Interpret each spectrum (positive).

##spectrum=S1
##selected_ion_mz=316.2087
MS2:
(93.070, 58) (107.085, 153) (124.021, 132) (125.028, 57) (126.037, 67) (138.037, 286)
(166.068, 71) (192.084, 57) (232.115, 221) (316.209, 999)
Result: Tentative composition C20H30NS+. RT = 882 s.
Peak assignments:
  93.070 = C7H9+
  107.085 = C8H11+
  124.021 = C6H6NS+
  126.037 = C6H8NS+
  138.037 = C7H8NS+
  166.068 = C9H12NS+
  192.084 = C11H14NS+
  232.115 = C14H18NS+ (C6H12 lost)
  316.209 = C20H30NS+ precursor

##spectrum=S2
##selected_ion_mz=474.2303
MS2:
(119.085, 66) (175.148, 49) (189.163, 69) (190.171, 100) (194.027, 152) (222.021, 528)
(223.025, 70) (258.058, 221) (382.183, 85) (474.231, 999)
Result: Candidate ion formulas, none certain: C26H36NO5S+ (97% of fragment height); C20H37NNaO10+ (94% of fragment height). By mass alone: 119.085 C9H11+. RT = 882 s

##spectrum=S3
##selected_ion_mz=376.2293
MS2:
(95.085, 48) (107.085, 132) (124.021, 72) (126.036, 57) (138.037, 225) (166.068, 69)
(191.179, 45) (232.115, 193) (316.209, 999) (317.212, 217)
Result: Likely formula C22H33NO2S ([M+H]+, ion C22H34NO2S+). RT = 883 s.
Peak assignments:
  95.085 = C7H11+
  107.085 = C8H11+
  124.021 = C6H6NS+
  126.036 = C6H8NS+
  138.037 = C7H8NS+
  166.068 = C9H12NS+
  191.179 = C14H23+
  232.115 = C14H18NS+
  316.209 = C20H30NS+ (C2H4O2 lost)

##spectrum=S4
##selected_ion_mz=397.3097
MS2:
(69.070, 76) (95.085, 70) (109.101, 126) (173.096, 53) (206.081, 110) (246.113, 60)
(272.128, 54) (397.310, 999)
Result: Tentative composition C27H41O2+. RT = 891 s.
Peak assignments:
  69.070 = C5H9+
  95.085 = C7H11+
  109.101 = C8H13+
  173.096 = C12H13O+
  397.310 = C27H41O2+ precursor
Structure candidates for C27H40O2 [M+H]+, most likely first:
  CC1CCC(c2ccc(OC(=O)C3CCC(C4CCC(C)CC4)CC3)cc2)CC1, p=0.26
  CC(CCC1OC1(C)C)C1CCC2C3C=CC4=CC(=O)CCC4(C)C3CCC12C, p=0.13
  CC(C)=CCCC(C)=CCCCC(C)(O)CCc1cc(C)c2c(c1)CC=C(C)O2, p=0.04
  none of these, p=0.57

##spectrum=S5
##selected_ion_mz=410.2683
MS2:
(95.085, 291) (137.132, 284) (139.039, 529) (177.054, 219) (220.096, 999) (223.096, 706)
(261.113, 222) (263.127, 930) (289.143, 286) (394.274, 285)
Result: Candidate ion formulas, none certain: C19H41NO6P+ (84% of fragment height). By mass alone: 95.085 C7H11+. RT = 895 s

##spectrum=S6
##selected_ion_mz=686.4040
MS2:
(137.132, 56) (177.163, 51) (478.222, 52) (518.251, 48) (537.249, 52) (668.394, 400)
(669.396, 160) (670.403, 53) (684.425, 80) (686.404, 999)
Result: Candidate ion formulas, none certain: C42H56NO7+ (85% of fragment height); C40H57NNaO7+ (85% of fragment height). The first would be C42H55NO7 as [M+H]+. If C42H56NO7+: peaks explained: 668.394 C42H54NO6+, 518.251 C31H36NO6+, 478.222 C28H32NO6+. Precursor loses H2O to 668.394. RT = 896 s

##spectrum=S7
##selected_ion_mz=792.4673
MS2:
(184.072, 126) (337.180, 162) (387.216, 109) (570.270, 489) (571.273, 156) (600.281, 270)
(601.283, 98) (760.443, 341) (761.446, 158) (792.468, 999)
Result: Precursor loses CH4O to 760.443. RT = 897 s

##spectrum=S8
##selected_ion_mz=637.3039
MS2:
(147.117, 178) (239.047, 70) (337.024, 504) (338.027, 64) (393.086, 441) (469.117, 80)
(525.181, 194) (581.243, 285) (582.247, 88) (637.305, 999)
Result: Tentative composition C33H51O8P2+. RT = 900 s.
Peak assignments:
  147.117 = C11H15+
  393.086 = C15H23O8P2+
  469.117 = C21H27O8P2+
  525.181 = C25H35O8P2+
  581.243 = C29H43O8P2+ (C4H8 lost)
  637.305 = C33H51O8P2+ precursor
Structure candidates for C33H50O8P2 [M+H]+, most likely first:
  CC(C)(C)c1ccc(OP2(=O)OCC3(CO2)COP(=O)(Oc2ccc(C(C)(C)C)cc2C(C)(C)C)OC3)c(C(C)(C)C)c1, p=0.47
  none of these, p=0.53

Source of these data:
Sample origin: Ircinia (sponge)
Study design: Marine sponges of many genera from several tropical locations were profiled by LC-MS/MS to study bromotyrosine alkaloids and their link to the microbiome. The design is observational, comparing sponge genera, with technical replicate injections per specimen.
Extract: dichloromethane-methanol (1:1)
Method: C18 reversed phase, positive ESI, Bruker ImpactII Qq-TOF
Material: frozen sponge tissue
Setting: Solomon Islands
Data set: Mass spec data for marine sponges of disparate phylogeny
Tags: Marine sponge, Natural products
Accession: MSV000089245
